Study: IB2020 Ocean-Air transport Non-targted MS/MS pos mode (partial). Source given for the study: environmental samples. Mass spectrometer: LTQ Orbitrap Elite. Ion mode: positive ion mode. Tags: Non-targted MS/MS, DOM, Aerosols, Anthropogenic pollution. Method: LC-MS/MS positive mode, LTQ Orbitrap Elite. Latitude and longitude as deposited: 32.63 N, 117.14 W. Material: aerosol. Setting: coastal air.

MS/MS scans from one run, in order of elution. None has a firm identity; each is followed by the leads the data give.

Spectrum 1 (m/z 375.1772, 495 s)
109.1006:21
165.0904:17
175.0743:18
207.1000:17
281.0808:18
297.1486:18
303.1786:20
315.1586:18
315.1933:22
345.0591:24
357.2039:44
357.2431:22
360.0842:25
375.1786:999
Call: Ion C19H28NaO6+, likely [M+Na]+ of C19H28O6; structure open. (p = 0.72).
Ranked candidates for C19H28O6 [M+Na]+: 0.14 [4]-Gingerdiol 3,5-diacetate, CCCC(CC(CCc1ccc(O)c(OC)c1)OC(C)=O)OC(C)=O; 0.07 CC(=O)OC1CCC2(C)CC3OC(=O)C(C)C3C(OC(C)=O)C2C1C; 0.07 CC(=O)OC1CC(OC(C)=O)C2(C)CC3C(CC(C)C12)OC(=O)C3C; 0.72 something else
Assigned peaks: 109.1006 C8H13+; 165.0904 C10H13O2+; 175.0743 C11H11O2+; 297.1486 C19H21O3+; 303.1786 C15H27O6+; 315.1586 C19H23O4+; 375.1786 precursor

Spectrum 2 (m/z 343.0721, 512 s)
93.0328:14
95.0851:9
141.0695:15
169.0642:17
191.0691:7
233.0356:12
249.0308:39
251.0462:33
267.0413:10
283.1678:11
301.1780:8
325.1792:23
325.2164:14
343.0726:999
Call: Ion formula probably C18H16O5P+. (p = 0.59).
Ranked candidates for C18H15O5P [M+H]+: 0.14 Para-hydroxy triphenyl phosphate, O=P(Oc1ccccc1)(Oc1ccccc1)Oc1ccc(O)cc1; 0.11 phenoxy diphenyl phosphate, O=P(OOc1ccccc1)(Oc1ccccc1)Oc1ccccc1; 0.75 something else
Assigned peaks: 93.0328 C6H5O+; 141.0695 C11H9+; 169.0642 C12H9O+; 233.0356 C12H10O3P+; 249.0308 C12H10O4P+; 251.0462 C12H12O4P+; 267.0413 C12H12O5P+; 343.0726 precursor

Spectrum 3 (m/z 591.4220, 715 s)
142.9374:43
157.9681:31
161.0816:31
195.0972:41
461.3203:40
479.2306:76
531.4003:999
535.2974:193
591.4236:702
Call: Ion formula probably C33H60NaO7+. (p = 0.61).
Assigned peaks: 531.4003 C31H56NaO5+; 591.4236 precursor

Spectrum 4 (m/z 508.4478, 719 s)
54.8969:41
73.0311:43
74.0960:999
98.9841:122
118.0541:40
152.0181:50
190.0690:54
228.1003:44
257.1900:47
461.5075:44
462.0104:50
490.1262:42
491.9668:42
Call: Candidate ion formulas, none certain: C28H63NO4P+ (score 0.73, explains 48%). Under C28H63NO4P+: fragment formulas: 98.9841 H4O4P+, 74.0960 C4H12N+. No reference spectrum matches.

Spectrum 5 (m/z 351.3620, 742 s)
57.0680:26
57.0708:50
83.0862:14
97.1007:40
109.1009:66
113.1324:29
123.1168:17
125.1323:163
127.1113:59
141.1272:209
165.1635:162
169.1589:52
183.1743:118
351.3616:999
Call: Ion formula probably C24H47O+. (p = 0.65).
Assigned peaks: 83.0862 C6H11+; 97.1007 C7H13+; 109.1009 C8H13+; 113.1324 C8H17+; 123.1168 C9H15+; 125.1323 C9H17+; 127.1113 C8H15O+; 141.1272 C9H17O+; 165.1635 C12H21+; 169.1589 C11H21O+; 183.1743 C12H23O+; 351.3616 precursor

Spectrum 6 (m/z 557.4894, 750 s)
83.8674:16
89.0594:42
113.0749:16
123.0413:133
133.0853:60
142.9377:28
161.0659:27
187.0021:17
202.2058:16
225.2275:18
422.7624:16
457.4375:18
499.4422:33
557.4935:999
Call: By mass alone: 133.0853 C6H13O3+, 89.0594 C4H9O2+. Possible markers: 133.0853 (polyethylene glycol unit), 89.0594 (polyethylene glycol unit). No formula scored well. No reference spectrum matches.
